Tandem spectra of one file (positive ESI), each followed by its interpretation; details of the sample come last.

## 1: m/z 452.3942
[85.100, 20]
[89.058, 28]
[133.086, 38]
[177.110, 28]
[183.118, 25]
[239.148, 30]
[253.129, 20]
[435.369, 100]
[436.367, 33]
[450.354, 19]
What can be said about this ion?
[M+NH4]+ of C24H50O6; a weak lead is CCCCCCCCCCCCCCOCCOCCOCCOCCOCCO or something close to it. Elutes at 7.0 min.

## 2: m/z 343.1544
[105.033, 49] C7H5O+
[121.106, 9]
[129.127, 8] C8H17O+
[135.114, 14]
[163.075, 100] C10H11O2+
[164.081, 20]
[189.153, 9]
[215.125, 10]
[251.234, 22]
[292.268, 9]
What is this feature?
Likely Di(propylene glycol) dibenzoate, CC(COCC(C)OC(=O)c1ccccc1)OC(=O)c1ccccc1 or a close isomer (C20H22O5, [M+H]+). Class: Benzene and substituted derivatives. Elutes at 7.0 min.
Possible structures for C20H22O5 [M+H]+ (probability): Di(propylene glycol) dibenzoate, CC(COCC(C)OC(=O)c1ccccc1)OC(=O)c1ccccc1 0.43; 3-(3-benzoyloxypropoxy)propyl benzoate, O=C(OCCCOCCCOC(=O)c1ccccc1)c1ccccc1 0.09; 2-(2-benzoyloxypropoxy)propyl benzoate, CC(COC(=O)c1ccccc1)OCC(C)OC(=O)c1ccccc1 0.07; not listed 0.41

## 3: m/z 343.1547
[105.034, 29] C7H5O+
[111.078, 12]
[121.100, 11] C9H13+
[149.143, 9]
[159.109, 9]
[163.075, 100] C10H11O2+
[164.084, 10] C10H12O2+•
[251.240, 19]
[325.271, 22]
[341.265, 13]
What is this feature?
[M+H]+ of C20H22O5; a weak lead is Di(propylene glycol) dibenzoate, CC(COCC(C)OC(=O)c1ccccc1)OC(=O)c1ccccc1 or something close to it. Elutes at 7.1 min.
Possible structures for C20H22O5 [M+H]+ (probability): Di(propylene glycol) dibenzoate, CC(COCC(C)OC(=O)c1ccccc1)OC(=O)c1ccccc1 0.43; 3-(3-benzoyloxypropoxy)propyl benzoate, O=C(OCCCOCCCOC(=O)c1ccccc1)c1ccccc1 0.08; 2-(2-benzoyloxypropoxy)propyl benzoate, CC(COC(=O)c1ccccc1)OCC(C)OC(=O)c1ccccc1 0.06; not listed 0.43

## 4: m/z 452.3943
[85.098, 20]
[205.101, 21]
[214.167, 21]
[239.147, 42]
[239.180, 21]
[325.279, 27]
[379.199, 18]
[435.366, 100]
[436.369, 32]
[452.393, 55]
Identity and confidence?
Tentative composition C24H54NO6+. A better scan would help confirm this. Elutes at 7.2 min.

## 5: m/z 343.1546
[105.033, 24] C7H5O+
[141.090, 5] C8H13O2+
[155.154, 6]
[163.076, 100] C10H11O2+
[164.077, 9]
[183.141, 6]
[251.237, 25]
[305.247, 6]
[327.290, 9]
[341.265, 7]
Identity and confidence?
Likely Di(propylene glycol) dibenzoate, CC(COCC(C)OC(=O)c1ccccc1)OC(=O)c1ccccc1 or a close isomer (C20H22O5, [M+H]+). Class: Benzene and substituted derivatives. Elutes at 7.2 min.
Possible structures for C20H22O5 [M+H]+ (probability): Di(propylene glycol) dibenzoate, CC(COCC(C)OC(=O)c1ccccc1)OC(=O)c1ccccc1 0.43; 2-(2-benzoyloxypropoxy)propyl benzoate, CC(COC(=O)c1ccccc1)OCC(C)OC(=O)c1ccccc1 0.05; 3-(3-benzoyloxypropoxy)propyl benzoate, O=C(OCCCOCCCOC(=O)c1ccccc1)c1ccccc1 0.04; not listed 0.48

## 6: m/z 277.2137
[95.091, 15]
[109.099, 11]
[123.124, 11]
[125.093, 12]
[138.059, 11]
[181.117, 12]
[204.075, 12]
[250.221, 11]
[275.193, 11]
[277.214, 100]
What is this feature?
Composition C16H30NaO2+; not identified further. Another ion of the same compound would help confirm this. Elutes at 7.2 min.

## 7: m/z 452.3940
[133.086, 26]
[177.111, 14]
[239.148, 29] C10H23O6+
[245.229, 15]
[325.289, 17]
[435.369, 100] C24H51O6+ (loss of NH3)
[436.370, 42]
[437.340, 13]
[437.380, 15]
[452.392, 28] precursor
Identity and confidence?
Tentative composition C24H54NO6+. A better scan would help confirm this. Elutes at 7.2 min.
Possible structures for C24H50O6 [M+NH4]+ (probability): CCCCCCCCCCCCCCOCCOCCOCCOCCOCCO 0.24; not listed 0.76

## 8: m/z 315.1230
[95.087, 6]
[96.092, 4]
[105.033, 18] C7H5O+
[149.060, 100] C9H9O2+
[150.063, 14]
[175.150, 4]
[299.261, 5]
[309.160, 4]
[313.220, 4]
[313.273, 17]
What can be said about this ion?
Ion C18H19O5+, likely [M+H]+ of C18H18O5; structure open. Elutes at 7.3 min.
Possible structures for C18H18O5 [M+H]+ (probability): Diethylene glycol dibenzoate, O=C(OCCOCCOC(=O)c1ccccc1)c1ccccc1 0.41; not listed 0.59

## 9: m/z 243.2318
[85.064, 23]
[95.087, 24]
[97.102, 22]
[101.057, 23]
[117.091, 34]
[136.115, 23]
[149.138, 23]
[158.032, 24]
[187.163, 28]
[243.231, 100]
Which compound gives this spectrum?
Tentative composition C15H31O2+. Elutes at 7.3 min.

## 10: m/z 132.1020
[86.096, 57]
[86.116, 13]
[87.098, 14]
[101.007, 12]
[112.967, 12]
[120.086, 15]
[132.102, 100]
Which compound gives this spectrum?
Ion C6H14NO2+, likely [M+H]+ of C6H13NO2; structure open. Elutes at 7.3 min.

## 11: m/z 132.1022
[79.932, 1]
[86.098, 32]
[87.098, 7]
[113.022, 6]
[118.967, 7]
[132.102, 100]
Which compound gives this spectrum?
Composition C6H14NO2+; not identified further. A better scan would help confirm this. Elutes at 7.4 min.

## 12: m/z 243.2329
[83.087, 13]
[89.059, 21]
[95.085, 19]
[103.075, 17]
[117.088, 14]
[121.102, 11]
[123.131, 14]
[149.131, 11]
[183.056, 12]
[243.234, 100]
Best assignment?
Ion C15H31O2+, likely [M+H]+ of C15H30O2; structure open. Elutes at 7.4 min.

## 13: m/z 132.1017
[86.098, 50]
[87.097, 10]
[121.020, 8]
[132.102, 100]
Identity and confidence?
Composition C6H14NO2+; not identified further. A better scan would help confirm this. Elutes at 7.5 min.

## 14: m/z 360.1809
[105.034, 28] C7H5O+
[153.823, 4]
[162.180, 5]
[163.044, 5]
[163.075, 100] C10H11O2+
[164.079, 14]
[165.084, 7]
[209.149, 6]
[345.287, 5]
[353.783, 4]
Which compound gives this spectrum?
Composition C20H26NO5+; not identified further. A better scan would help confirm this. Elutes at 7.6 min.

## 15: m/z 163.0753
[103.100, 45]
[105.034, 100] C7H5O+ (loss of C3H6O)
[123.091, 37]
[163.076, 80] precursor
Best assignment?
Ion C10H11O2+, likely [M+H]+ of C10H10O2; structure open. Elutes at 7.6 min.
Possible structures for C10H10O2 [M+H]+ (probability): Benzoylacetone, CC(=O)CC(=O)c1ccccc1 0.25; 1-(7-methoxycyclohepta-1,3,4,6-tetraen-1-yl)ethanone, COC1=CC=C=CC=C1C(C)=O 0.15; Allyl benzoate, C=CCOC(=O)c1ccccc1 0.14; not listed 0.46

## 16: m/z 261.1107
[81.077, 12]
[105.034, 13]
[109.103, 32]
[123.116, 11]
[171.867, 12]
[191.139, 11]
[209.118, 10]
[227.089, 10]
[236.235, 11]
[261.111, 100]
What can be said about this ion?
Tentative composition C13H18NaO4+. Another ion of the same compound would help confirm this. Elutes at 7.7 min.

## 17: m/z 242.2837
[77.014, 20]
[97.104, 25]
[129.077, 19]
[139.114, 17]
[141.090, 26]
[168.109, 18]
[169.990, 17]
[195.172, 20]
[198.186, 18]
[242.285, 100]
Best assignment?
Tentative composition C16H36N+. A better scan would help confirm this. Much of the strong signal is not assigned to this ion. Elutes at 7.7 min.

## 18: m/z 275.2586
[83.083, 5]
[111.084, 5]
[117.090, 5] C6H13O2+
[127.073, 8]
[173.149, 5]
[223.176, 5]
[257.249, 100] C16H33O2+ (loss of H2O)
[258.251, 23]
[270.998, 6]
[275.257, 19] precursor
What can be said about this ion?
Tentative composition C16H35O3+. Elutes at 7.7 min.
Possible structures for C16H34O3 [M+H]+ (probability): 6-(1-hydroxypentyl)undecane-5,7-diol, CCCCC(O)C(C(O)CCCC)C(O)CCCC 0.04; 1-(2-hydroxyoctoxy)octan-2-ol, CCCCCCC(O)COCC(O)CCCCCC 0.03; 5,8-dimethyl-2-propan-2-ylundecane-1,3,7-triol, CCCC(C)C(O)CC(C)CC(O)C(CO)C(C)C 0.03; not listed 0.90

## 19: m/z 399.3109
[97.065, 40] C6H9O+
[125.060, 81] C7H9O2+
[126.065, 15]
[127.077, 17]
[143.070, 100] C7H11O3+
[239.237, 29] C16H31O+
[353.340, 14]
[381.301, 22] C23H41O4+ (loss of H2O)
[397.379, 14]
[399.309, 67] precursor
Which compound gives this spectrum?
Tentative composition C23H43O5+. Elutes at 7.8 min.

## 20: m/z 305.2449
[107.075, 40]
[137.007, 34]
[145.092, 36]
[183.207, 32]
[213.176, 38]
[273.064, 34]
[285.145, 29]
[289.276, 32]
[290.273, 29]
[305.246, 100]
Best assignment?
Composition C18H34NaO2+; not identified further. Another ion of the same compound would help confirm this. Much of the strong signal is not assigned to this ion. Elutes at 7.9 min.

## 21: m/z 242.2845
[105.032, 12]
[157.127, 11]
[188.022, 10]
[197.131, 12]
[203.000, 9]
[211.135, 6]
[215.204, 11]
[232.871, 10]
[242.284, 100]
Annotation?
Tentative composition C16H36N+. Elutes at 7.9 min.

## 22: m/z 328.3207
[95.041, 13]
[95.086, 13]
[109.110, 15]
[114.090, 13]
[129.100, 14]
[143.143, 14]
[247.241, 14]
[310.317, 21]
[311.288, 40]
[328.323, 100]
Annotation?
Tentative composition C20H42NO2+. Elutes at 8.0 min.

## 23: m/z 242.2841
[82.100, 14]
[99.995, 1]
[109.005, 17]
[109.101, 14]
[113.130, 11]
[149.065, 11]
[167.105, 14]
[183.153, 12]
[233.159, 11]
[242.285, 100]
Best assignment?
Tentative composition C16H36N+. Elutes at 8.1 min.

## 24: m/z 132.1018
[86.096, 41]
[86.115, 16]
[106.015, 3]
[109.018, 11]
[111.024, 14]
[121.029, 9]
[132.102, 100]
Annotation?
Ion C6H14NO2+, likely [M+H]+ of C6H13NO2; structure open. Elutes at 8.1 min.

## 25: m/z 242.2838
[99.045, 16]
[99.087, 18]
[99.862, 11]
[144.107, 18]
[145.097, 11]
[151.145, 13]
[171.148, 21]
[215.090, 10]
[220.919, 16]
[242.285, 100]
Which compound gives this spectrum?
Tentative composition C16H36N+. A better scan would help confirm this. Elutes at 8.1 min.

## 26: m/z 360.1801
[81.933, 5]
[91.051, 5]
[105.033, 15] C7H5O+
[163.075, 100] C10H11O2+
[164.078, 15]
[202.137, 5]
[265.810, 4]
[321.286, 4]
[343.153, 7] C20H23O5+ (loss of NH3)
[343.358, 5]
Identity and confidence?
Composition C20H26NO5+; not identified further. A better scan would help confirm this. Elutes at 8.2 min.

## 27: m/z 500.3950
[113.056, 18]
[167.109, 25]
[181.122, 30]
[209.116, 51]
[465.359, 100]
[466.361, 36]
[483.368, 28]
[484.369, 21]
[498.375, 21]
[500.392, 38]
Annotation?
Tentative composition C28H54NO6+. Elutes at 8.2 min.

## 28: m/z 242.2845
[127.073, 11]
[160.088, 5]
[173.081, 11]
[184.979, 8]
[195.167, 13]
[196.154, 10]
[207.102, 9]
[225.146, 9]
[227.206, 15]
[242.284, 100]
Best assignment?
Tentative composition C16H36N+. Elutes at 8.2 min.

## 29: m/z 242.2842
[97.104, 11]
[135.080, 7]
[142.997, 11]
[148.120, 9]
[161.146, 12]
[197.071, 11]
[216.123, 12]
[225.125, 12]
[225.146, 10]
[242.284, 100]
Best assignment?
Tentative composition C16H36N+. Elutes at 8.2 min.

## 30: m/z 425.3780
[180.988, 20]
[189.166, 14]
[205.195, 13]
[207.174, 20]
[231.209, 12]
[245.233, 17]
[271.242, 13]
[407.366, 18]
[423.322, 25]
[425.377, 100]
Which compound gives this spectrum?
Composition C30H49O+; not identified further. Elutes at 8.2 min.

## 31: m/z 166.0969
[84.042, 7]
[93.048, 15]
[107.012, 6]
[120.082, 9]
[124.086, 88] C6H10N3+ (loss of C2H2O)
[125.070, 24] C6H9N2O+ (loss of C2H3N)
[129.948, 16]
[141.994, 10]
[148.083, 19]
[166.098, 100] precursor
Best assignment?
Ion C8H12N3O+, likely [M+H]+ of C8H11N3O; structure open. Elutes at 8.8 min.
Possible structures for C8H11N3O [M+H]+ (probability): N-(2,4-diaminophenyl)acetamide, CC(=O)Nc1ccc(N)cc1N 0.06; CC(=O)Nc1cc(C)cc(N)n1 (in silico) 0.04; CC(=O)Nc1ccc(C)c(N)n1 (in silico) 0.03; CC(=O)Nc1nc(N)ccc1C (in silico) 0.03; not listed 0.84

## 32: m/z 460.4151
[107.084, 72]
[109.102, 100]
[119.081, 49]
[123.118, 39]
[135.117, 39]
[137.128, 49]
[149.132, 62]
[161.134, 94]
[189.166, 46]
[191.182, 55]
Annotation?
Composition C30H54NO2+; not identified further. Much of the strong signal is not assigned to this ion. Elutes at 8.8 min.

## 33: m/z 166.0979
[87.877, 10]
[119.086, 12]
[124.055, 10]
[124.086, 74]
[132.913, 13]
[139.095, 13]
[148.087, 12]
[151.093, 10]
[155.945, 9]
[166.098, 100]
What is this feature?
Composition C8H12N3O+; not identified further. A better scan would help confirm this. Elutes at 9.0 min.

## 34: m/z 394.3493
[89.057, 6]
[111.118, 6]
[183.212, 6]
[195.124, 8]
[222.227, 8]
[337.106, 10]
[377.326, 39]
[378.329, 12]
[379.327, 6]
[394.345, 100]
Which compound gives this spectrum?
Low-mass fragments fit 111.118 C8H15+. No confident formula. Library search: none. Elutes at 9.1 min.

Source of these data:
Sample origin: Homo sapiens
Mass spectrometer: maXis
Study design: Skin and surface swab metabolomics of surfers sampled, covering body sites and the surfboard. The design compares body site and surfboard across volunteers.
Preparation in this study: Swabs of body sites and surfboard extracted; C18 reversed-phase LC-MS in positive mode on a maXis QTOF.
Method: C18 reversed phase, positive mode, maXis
Material: skin swab: Head
Title: Surferbiome Ireland
Keywords: surfer, american gut
Repository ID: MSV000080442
